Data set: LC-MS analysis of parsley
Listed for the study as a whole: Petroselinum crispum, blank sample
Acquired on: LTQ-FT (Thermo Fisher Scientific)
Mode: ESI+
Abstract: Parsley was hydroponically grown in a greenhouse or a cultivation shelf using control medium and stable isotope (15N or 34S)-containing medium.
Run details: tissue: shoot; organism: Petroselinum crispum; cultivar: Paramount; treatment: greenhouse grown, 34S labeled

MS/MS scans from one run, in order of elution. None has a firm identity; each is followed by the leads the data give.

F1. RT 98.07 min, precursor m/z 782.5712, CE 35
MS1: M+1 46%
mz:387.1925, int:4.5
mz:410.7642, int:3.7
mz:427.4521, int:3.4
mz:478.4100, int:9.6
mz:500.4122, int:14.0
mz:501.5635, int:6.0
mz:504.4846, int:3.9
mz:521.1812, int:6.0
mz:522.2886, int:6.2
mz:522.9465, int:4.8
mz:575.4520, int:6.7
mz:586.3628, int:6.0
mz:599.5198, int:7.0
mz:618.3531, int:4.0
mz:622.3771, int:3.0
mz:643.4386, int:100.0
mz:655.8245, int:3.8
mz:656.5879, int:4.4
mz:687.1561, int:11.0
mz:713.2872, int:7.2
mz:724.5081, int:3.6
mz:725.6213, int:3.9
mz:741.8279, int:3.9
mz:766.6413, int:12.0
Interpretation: Ion formula probably C44H81NO8P+. This scan alone may not settle the call.

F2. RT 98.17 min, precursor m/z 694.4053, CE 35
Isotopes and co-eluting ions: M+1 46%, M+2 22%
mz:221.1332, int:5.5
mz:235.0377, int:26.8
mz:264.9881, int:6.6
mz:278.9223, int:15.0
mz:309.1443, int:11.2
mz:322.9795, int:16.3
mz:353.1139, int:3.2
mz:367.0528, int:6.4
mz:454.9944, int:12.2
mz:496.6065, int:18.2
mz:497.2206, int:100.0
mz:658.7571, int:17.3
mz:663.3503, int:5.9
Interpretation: Ion formula probably C35H62NNaO9P+. Much of the strong signal is not assigned to this ion.

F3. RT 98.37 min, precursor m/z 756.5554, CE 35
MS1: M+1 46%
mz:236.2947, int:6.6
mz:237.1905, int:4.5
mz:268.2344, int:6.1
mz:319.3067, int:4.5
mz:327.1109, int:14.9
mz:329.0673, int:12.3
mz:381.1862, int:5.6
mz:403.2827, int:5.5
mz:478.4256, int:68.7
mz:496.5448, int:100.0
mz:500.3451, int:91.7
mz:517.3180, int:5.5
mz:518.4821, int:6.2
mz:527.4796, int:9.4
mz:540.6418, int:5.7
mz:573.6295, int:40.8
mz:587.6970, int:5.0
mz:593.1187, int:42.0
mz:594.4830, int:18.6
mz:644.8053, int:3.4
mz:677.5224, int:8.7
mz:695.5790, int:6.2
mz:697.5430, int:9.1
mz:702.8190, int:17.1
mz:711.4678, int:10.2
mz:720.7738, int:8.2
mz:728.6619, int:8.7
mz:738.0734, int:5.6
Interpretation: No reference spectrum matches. Candidate ion formulas, none certain: C42H79NO8P+ (58% of fragment height).

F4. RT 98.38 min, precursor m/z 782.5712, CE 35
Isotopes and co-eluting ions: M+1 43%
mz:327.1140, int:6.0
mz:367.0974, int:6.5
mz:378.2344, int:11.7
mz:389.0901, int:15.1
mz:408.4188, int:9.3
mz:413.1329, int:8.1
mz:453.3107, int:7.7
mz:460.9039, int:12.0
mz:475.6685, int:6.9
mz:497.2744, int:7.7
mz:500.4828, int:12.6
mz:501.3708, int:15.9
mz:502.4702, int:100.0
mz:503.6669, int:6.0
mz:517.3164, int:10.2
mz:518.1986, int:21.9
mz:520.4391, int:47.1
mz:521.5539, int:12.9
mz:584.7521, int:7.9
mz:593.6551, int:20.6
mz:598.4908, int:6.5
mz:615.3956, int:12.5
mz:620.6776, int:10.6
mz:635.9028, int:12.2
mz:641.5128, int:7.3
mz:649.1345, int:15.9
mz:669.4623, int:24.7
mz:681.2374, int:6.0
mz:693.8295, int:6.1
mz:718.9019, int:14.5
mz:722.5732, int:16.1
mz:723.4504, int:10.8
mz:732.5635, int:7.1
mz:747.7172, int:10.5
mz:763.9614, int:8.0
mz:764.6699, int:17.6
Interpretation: Ion formula probably C44H81NO8P+. This scan alone may not settle the call.

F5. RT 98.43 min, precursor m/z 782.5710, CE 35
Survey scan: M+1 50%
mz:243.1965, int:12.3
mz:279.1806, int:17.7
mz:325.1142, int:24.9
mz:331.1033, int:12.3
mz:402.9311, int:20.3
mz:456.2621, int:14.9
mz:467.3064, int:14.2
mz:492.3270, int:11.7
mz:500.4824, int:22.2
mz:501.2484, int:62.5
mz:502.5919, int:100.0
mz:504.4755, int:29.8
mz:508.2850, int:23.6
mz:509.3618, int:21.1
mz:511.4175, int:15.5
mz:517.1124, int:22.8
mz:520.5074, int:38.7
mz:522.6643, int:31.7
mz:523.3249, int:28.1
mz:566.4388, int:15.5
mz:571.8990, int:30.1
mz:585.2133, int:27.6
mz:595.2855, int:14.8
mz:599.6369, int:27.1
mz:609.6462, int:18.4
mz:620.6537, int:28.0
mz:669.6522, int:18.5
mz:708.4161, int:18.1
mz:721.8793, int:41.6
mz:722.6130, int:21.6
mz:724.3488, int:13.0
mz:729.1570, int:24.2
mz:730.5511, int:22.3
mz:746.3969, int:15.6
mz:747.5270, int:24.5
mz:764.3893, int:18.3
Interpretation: Ion formula probably C44H81NO8P+. This scan alone may not settle the call.

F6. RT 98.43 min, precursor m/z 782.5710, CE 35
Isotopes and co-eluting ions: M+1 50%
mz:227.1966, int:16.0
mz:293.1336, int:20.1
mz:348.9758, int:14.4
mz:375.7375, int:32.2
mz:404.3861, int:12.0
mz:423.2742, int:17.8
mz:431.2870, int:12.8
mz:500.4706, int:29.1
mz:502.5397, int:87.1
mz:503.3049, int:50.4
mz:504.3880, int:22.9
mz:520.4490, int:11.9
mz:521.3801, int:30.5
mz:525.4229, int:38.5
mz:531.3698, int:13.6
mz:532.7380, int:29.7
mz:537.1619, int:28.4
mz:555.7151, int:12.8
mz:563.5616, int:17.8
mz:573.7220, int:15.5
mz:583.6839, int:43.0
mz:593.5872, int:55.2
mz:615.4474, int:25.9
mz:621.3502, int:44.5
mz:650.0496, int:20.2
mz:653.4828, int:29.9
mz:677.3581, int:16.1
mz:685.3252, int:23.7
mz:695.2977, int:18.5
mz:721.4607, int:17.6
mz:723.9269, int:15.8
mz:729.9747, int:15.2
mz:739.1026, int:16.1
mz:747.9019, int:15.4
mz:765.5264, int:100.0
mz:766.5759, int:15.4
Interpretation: Ion formula probably C44H81NO8P+. This scan alone may not settle the call.

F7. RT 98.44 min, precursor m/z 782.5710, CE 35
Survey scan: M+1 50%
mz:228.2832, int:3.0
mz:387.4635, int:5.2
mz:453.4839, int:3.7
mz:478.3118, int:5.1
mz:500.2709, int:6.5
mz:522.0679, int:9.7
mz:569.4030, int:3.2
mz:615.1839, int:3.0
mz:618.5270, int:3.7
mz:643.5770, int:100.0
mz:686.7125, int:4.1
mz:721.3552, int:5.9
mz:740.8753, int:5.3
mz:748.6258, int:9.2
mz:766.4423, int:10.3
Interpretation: Ion formula probably C44H81NO8P+. This scan alone may not settle the call.

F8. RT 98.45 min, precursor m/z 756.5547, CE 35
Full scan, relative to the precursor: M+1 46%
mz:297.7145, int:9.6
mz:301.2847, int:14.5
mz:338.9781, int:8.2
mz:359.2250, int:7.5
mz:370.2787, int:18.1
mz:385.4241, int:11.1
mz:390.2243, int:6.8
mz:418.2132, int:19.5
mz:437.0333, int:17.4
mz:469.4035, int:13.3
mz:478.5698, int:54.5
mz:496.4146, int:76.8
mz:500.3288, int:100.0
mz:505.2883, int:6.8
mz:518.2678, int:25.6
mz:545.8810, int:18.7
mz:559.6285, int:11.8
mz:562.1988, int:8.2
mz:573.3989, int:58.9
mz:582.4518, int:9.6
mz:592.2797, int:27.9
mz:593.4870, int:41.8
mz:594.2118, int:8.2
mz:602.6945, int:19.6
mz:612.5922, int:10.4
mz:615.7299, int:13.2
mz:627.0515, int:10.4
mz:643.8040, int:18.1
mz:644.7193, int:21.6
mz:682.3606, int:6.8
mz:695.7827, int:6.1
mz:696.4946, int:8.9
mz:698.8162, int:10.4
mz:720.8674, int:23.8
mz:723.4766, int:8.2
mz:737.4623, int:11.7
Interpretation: Ion formula probably C42H79NO8P+.

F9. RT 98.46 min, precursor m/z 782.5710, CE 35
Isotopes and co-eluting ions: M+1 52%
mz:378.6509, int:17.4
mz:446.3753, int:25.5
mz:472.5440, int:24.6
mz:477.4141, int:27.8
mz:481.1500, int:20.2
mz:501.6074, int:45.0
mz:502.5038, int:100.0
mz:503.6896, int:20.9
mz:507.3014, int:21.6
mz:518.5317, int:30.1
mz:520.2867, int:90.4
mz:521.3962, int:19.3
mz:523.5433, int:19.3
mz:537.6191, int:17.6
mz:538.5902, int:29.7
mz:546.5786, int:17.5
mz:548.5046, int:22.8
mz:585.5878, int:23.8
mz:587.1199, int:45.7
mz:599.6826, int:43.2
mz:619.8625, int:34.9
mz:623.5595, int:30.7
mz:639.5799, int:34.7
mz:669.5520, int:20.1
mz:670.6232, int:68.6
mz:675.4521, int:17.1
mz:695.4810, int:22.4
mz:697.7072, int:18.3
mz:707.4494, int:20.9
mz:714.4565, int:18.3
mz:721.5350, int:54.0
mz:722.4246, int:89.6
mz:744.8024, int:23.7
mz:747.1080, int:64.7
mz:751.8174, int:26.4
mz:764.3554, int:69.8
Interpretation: Ion formula probably C44H81NO8P+. This scan alone may not settle the call. Much of the strong signal is not assigned to this ion.

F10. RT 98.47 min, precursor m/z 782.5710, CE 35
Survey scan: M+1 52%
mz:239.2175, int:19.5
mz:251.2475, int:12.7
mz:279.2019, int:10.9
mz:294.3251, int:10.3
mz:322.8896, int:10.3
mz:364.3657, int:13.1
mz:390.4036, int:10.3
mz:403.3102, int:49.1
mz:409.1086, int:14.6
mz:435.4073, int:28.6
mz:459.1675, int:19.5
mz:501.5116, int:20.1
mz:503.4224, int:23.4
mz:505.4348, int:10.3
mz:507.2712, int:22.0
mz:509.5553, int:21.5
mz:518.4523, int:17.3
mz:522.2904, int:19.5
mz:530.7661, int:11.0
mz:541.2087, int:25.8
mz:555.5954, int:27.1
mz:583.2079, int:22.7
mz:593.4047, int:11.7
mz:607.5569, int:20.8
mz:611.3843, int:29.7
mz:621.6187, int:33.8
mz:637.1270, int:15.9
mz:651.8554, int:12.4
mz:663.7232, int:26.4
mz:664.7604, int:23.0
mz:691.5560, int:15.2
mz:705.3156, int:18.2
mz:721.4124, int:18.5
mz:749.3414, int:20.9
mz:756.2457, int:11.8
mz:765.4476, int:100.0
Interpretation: Ion formula probably C44H81NO8P+. This scan alone may not settle the call. Much of the strong signal is not assigned to this ion.

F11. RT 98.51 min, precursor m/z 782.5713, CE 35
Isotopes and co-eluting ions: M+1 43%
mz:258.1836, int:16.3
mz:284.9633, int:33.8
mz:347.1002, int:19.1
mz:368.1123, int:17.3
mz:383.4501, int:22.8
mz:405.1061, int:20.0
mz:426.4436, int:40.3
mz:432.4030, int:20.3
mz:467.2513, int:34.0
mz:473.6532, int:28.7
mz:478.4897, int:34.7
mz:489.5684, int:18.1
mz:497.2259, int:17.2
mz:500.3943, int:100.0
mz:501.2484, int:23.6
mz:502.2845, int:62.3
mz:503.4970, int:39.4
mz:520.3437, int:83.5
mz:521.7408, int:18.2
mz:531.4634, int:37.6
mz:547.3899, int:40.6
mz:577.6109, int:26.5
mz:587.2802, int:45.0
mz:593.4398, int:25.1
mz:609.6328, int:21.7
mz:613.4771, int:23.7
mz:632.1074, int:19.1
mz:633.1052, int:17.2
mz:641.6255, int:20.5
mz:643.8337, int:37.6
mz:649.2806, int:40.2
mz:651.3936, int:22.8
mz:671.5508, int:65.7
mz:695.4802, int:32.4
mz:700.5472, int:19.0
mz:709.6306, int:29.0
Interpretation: Ion formula probably C44H81NO8P+. This scan alone may not settle the call.

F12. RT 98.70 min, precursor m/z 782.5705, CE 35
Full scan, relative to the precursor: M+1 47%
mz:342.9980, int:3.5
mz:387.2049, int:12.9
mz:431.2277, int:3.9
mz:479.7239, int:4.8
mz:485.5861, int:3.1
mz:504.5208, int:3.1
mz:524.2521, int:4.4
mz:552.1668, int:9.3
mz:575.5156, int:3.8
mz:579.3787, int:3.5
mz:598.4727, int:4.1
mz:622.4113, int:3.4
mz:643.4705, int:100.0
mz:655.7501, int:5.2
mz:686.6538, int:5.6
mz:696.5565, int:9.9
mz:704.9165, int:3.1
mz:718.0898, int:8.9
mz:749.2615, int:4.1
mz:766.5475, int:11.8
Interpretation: A weak lead: PC 36:4, C44H80NO8P, [M+H]+. This scan alone may not settle the call.
Annotated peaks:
  387.2049 C22H29NO5+•
  643.4705 C36H68O7P+ (C8H13NO lost)
  766.5475 C44H79O8P+•

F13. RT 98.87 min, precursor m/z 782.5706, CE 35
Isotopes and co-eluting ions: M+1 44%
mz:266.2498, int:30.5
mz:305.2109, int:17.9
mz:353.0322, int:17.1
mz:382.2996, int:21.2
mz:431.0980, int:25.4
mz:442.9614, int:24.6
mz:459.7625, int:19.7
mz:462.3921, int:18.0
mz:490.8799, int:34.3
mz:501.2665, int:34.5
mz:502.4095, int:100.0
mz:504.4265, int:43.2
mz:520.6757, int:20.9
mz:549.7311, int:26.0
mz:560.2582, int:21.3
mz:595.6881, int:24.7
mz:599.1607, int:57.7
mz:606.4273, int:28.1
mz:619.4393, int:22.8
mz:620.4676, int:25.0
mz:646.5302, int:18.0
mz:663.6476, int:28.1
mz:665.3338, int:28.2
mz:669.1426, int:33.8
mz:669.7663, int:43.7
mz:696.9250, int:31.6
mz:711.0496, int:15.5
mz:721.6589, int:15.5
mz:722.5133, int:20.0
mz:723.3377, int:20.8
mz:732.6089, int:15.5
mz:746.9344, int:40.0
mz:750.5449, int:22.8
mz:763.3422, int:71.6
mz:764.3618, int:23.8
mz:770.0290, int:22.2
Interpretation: Ion formula probably C44H81NO8P+. Much of the strong signal is not assigned to this ion.

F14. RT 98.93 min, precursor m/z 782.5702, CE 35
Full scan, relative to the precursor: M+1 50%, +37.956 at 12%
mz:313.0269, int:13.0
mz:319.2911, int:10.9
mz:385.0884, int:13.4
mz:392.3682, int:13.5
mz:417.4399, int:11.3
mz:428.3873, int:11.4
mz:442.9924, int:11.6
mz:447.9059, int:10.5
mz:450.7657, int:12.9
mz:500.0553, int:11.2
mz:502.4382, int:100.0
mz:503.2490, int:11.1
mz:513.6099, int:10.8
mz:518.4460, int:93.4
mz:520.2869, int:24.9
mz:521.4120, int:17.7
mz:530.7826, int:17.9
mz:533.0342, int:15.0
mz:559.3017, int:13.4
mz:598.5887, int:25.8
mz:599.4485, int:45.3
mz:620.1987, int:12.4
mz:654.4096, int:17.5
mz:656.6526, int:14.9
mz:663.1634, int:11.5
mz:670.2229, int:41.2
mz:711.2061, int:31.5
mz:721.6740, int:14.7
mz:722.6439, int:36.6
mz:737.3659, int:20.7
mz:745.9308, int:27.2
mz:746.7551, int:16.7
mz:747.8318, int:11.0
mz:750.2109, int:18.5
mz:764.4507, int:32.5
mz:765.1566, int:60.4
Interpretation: A weak lead: PC 36:4, C44H80NO8P, [M+H]+. Much of the strong signal is not assigned to this ion.

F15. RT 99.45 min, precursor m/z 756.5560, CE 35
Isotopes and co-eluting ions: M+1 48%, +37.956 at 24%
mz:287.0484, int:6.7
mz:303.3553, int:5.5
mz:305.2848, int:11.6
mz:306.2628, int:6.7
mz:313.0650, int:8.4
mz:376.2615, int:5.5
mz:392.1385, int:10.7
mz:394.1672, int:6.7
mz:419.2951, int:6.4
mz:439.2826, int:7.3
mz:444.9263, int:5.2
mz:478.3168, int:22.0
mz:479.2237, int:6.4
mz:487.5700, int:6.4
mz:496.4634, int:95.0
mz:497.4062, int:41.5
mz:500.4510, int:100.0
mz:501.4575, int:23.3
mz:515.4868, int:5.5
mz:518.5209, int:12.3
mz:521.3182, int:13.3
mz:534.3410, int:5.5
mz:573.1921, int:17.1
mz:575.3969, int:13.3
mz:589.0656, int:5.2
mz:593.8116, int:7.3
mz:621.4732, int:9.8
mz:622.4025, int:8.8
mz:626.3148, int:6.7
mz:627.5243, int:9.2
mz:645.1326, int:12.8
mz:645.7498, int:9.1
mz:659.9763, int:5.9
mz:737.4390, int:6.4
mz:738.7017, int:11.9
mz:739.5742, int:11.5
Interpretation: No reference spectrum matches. Candidate ion formulas, none certain: C42H79NO8P+ (68% of fragment height).

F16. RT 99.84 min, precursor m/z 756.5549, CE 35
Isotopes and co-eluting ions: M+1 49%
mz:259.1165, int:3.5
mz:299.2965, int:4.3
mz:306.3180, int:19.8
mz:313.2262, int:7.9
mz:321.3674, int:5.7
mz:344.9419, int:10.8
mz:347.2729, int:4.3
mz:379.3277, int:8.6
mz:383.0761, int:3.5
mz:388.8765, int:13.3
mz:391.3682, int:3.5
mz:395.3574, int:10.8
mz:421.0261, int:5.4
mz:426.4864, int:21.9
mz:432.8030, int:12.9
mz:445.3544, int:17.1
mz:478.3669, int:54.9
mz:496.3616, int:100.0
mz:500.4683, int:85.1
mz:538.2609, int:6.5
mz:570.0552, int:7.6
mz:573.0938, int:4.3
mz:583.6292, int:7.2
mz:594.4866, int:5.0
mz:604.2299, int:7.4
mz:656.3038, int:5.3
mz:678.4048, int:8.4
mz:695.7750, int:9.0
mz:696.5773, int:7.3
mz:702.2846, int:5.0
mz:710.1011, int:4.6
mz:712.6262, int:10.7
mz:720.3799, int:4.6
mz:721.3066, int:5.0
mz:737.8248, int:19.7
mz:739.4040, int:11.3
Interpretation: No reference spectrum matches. Candidate ion formulas, none certain: C42H79NO8P+ (43% of fragment height).
